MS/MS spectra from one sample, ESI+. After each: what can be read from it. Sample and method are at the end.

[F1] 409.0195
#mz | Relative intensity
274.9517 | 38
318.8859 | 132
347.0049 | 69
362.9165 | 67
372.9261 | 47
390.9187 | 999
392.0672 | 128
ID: Likely inorganic or metal-containing ion. A better scan would help confirm this. Estimated probability 0.78. tR 9.1 min. CE 35.

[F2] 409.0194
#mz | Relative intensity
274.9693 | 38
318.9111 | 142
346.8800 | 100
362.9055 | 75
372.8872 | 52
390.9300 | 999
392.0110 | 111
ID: Likely inorganic or metal-containing ion. Estimated probability 0.65. tR 9.2 min. CE 35.

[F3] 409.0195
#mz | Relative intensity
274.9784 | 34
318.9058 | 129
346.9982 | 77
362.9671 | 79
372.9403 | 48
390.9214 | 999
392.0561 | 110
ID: Likely inorganic or metal-containing ion. Estimated probability 0.80. tR 9.1 min. CE 35.

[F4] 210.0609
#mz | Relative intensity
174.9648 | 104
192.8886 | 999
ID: Likely inorganic or metal-containing ion. A better scan would help confirm this. Estimated probability 0.78. tR 9.1 min. CE 35.

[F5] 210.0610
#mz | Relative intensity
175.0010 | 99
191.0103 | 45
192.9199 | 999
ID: Likely inorganic or metal-containing ion. A better scan would help confirm this. Estimated probability 0.78. tR 9.0 min. CE 35.

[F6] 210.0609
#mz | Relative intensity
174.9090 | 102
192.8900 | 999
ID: Likely inorganic or metal-containing ion. A better scan would help confirm this. Estimated probability 0.78. tR 9.2 min. CE 35.

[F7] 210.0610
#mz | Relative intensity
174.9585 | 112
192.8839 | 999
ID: Likely inorganic or metal-containing ion. A better scan would help confirm this. Estimated probability 0.78. tR 9.1 min. CE 35.

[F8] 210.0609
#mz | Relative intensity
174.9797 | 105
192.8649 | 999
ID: Likely inorganic or metal-containing ion. A better scan would help confirm this. Estimated probability 0.78. tR 9.1 min. CE 35.

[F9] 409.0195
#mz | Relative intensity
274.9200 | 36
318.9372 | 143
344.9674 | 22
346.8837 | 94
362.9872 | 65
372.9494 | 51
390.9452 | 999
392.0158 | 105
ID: Likely inorganic or metal-containing ion. A better scan would help confirm this. Estimated probability 0.78. tR 9.2 min. CE 35.

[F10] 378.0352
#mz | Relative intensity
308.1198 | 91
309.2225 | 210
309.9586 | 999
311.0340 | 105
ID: Likely inorganic or metal-containing ion. A better scan would help confirm this. Estimated probability 0.78. tR 9.1 min. CE 35.

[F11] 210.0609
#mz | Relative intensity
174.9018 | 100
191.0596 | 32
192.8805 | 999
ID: Likely inorganic or metal-containing ion. A better scan would help confirm this. Estimated probability 0.78. tR 9.0 min. CE 35.

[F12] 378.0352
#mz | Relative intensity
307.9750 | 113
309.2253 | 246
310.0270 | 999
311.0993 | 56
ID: Likely inorganic or metal-containing ion. A better scan would help confirm this. Estimated probability 0.78. tR 9.1 min. CE 35.

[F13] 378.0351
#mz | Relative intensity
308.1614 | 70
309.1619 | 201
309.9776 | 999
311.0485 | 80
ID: Likely inorganic or metal-containing ion. A better scan would help confirm this. Estimated probability 0.78. tR 9.0 min. CE 35.

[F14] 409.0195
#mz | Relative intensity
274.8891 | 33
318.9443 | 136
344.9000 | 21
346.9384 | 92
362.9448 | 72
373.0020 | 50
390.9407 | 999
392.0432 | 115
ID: Likely inorganic or metal-containing ion. Estimated probability 0.80. tR 9.1 min. CE 35.

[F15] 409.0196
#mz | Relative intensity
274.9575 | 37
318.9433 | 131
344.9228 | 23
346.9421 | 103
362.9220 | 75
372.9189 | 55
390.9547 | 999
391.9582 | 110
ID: Likely inorganic or metal-containing ion. A better scan would help confirm this. Estimated probability 0.78. tR 9.1 min. CE 35.

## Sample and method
Listed for the study as a whole: Jatropha curcas, blank sample
Instrument: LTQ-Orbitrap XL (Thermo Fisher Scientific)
Sample metadata: tissue: fruit; dev stage: stage 4; isolate: KDRI2022_SE15_JC0004
Project: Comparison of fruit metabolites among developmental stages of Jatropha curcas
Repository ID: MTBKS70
